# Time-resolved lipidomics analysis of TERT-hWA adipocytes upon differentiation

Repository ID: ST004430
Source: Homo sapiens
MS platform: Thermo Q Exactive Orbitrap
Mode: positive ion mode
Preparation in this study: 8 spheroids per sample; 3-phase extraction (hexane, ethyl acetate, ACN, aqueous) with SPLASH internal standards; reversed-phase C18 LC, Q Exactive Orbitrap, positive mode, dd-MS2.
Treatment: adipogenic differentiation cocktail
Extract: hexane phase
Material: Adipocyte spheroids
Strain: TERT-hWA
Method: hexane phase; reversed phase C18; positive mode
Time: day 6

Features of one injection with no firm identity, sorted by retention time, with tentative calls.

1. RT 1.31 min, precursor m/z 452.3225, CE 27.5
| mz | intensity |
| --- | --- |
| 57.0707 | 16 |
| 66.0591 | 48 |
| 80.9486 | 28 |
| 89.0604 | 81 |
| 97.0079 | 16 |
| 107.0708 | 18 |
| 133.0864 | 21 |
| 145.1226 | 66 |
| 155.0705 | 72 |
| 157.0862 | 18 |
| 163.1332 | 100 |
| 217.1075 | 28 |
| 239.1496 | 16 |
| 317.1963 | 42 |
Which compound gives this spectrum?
Main product ions: 163.1332 C8H19O3+, 155.0705 C8H11O3+, 145.1226 C8H17O2+, 89.0604 C4H9O2+. Likely Bis[2-(2-butoxyethoxy)ethyl] hexandioate, CCCCOCCOCCOC(=O)CCCCC(=O)OCCOCCOCCCC (C22H42O8, [M+NH4]+).
Structure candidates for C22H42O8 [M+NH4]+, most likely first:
  Bis[2-(2-butoxyethoxy)ethyl] hexandioate, CCCCOCCOCCOC(=O)CCCCC(=O)OCCOCCOCCCC (70%)
  none of these (30%)

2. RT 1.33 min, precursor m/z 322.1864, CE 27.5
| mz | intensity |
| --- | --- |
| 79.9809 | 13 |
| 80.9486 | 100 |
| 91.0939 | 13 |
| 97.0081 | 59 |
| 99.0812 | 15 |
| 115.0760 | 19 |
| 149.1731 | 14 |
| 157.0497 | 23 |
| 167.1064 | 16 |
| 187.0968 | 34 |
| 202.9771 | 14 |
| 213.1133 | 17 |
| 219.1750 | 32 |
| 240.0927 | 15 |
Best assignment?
Low-mass fragments fit 115.0760 C6H11O2+, 99.0812 C6H11O+. The spectrum may be mixed.

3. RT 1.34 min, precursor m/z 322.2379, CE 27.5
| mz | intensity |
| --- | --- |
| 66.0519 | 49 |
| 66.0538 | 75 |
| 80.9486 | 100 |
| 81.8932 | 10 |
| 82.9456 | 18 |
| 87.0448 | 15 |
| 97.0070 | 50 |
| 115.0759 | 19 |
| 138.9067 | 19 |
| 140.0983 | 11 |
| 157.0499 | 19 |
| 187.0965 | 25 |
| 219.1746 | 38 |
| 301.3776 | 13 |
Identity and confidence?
Assigned ions: 219.1746 C15H23O+, 115.0759 C6H11O2+. Ion formula probably C19H32NO3+. Some main peaks are unassigned, so the spectrum may be mixed. The spectrum may be mixed.

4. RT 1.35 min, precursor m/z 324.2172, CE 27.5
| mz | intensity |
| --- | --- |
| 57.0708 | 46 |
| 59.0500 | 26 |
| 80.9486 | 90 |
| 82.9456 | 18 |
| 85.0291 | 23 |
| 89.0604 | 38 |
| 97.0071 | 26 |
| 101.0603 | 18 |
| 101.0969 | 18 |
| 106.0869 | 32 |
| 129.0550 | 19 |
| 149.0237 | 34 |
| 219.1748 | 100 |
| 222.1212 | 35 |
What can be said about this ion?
Ion formula probably C18H30NO4+.

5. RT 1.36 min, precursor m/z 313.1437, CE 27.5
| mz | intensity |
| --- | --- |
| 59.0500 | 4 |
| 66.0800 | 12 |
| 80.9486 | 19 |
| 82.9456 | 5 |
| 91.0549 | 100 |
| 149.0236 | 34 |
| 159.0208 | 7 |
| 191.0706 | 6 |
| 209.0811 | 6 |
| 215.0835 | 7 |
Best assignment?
Low-mass fragments fit 149.0236 C8H5O3+, 91.0549 C7H7+. Possible markers: 149.0236 (phthalate), 91.0549 (benzyl or tropylium). Formula candidates: C19H21O4+, score 0.80. If right, neutral C19H20O4, [M+H]+.

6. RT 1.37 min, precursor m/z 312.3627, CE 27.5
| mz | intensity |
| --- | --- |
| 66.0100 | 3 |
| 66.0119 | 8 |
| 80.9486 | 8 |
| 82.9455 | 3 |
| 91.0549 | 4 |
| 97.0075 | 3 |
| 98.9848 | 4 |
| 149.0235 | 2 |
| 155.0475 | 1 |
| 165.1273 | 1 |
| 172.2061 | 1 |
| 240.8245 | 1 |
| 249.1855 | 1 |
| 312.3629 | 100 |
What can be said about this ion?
Low-mass fragments fit 91.0549 C7H7+. Possible markers: 91.0549 (benzyl or tropylium).

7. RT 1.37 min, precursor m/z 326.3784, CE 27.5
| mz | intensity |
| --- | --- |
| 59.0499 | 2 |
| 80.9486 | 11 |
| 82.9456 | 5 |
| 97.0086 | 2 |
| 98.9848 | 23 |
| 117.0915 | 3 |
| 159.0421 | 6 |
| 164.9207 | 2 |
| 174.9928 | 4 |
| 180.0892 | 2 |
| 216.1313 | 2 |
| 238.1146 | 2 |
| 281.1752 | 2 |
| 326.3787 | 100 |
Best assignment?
Ion formula probably C22H48N+. The call may need more than this one scan.

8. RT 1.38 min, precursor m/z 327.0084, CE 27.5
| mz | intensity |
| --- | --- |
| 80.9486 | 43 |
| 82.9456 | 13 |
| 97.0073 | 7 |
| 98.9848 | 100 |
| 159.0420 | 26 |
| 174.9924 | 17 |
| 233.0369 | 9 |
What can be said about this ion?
Ion formula probably C9H19Cl3O4P+. The spectrum may be mixed.

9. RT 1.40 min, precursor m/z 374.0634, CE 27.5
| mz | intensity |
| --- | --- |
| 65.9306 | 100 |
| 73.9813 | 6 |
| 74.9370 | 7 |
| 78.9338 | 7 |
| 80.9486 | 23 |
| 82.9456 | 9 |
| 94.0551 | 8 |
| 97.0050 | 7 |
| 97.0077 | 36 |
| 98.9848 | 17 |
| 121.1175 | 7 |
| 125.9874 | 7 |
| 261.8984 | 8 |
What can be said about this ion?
Reads as inorganic or metal-containing ion.

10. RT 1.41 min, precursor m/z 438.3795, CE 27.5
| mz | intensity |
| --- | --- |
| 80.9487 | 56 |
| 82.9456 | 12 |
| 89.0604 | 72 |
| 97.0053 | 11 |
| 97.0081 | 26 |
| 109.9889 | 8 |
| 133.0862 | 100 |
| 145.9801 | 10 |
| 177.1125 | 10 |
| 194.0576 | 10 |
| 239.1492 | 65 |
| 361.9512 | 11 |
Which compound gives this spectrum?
C23H52NO6+; most likely C23H48O6 as [M+NH4]+. No structure assigned. Class: Organooxygen compounds.
Structure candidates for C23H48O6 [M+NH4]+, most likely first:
  2-[2-[2-[2-(2-tridecoxyethoxy)ethoxy]ethoxy]ethoxy]ethanol, CCCCCCCCCCCCCOCCOCCOCCOCCOCCO (30%)
  CCCCCCCCCCCC(C)OCCOCCOCCOCCOCCO (in silico) (5%)
  none of these (65%)

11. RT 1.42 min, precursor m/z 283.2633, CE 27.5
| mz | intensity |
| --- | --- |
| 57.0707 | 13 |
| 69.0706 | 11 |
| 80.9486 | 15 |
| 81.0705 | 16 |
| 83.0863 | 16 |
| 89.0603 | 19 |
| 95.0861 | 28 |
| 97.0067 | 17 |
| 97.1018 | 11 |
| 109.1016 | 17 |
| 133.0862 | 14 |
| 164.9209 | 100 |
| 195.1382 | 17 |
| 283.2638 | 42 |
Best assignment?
C18H35O2+; most likely C18H34O2 as [M+H]+. No structure assigned. The spectrum may be mixed.

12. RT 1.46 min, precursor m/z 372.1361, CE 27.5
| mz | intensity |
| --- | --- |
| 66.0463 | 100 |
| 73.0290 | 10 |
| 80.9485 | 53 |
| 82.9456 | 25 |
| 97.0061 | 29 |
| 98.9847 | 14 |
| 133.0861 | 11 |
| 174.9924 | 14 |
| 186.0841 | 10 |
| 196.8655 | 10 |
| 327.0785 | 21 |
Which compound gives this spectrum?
Low-mass fragments fit 133.0861 C6H13O3+, 73.0290 C3H5O2+. The spectrum may be mixed.

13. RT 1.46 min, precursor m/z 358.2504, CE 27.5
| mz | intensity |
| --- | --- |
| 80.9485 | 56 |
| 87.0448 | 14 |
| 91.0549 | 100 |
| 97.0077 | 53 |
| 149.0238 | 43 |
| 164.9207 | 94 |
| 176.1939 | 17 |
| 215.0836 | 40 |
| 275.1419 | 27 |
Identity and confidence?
Ion formula probably C19H34NO5+. What was isolated is the M+2 isotope of that ion. The spectrum may be mixed.

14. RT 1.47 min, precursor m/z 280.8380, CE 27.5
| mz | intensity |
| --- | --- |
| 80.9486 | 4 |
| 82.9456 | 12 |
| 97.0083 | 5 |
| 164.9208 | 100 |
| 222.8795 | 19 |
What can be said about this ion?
Reads as inorganic or metal-containing ion. The spectrum may be mixed.

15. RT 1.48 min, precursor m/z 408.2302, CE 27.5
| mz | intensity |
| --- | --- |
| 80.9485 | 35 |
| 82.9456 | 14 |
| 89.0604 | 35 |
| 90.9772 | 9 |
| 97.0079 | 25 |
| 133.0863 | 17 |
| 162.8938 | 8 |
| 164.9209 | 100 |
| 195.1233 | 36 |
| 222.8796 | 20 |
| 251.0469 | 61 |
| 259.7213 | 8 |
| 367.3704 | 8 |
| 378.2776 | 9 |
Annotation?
Low-mass fragments fit 133.0863 C6H13O3+, 89.0604 C4H9O2+. Possible markers: 133.0863 (polyethylene glycol unit), 89.0604 (polyethylene glycol unit). The spectrum may be mixed.
